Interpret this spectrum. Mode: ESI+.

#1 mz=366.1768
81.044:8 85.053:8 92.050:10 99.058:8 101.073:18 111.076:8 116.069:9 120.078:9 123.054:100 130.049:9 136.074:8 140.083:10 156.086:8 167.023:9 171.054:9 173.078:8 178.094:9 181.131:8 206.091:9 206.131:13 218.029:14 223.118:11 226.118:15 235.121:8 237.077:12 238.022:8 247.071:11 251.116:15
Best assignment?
Tentative composition C16H24N5O5+. Another ion of the same compound would help confirm this. (p = 0.57). tR 24 s.
Peak assignments: 81.044 C4H5N2+ | 92.050 C6H6N+ | 123.054 C6H7N2O+ | 130.049 C5H8NO3+ | 206.131 C13H18O2+• | 223.118 C10H15N4O2+ | 226.118 C10H16N3O3+ | 237.077 C13H9N4O+ | 247.071 C12H11N2O4+ | 251.116 C14H13N5+•

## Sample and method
Sample origin: Mus musculus
MS platform: impact
Material: caecum tissue
Health: healthy
Extract: methanol-water (1:1)
Method: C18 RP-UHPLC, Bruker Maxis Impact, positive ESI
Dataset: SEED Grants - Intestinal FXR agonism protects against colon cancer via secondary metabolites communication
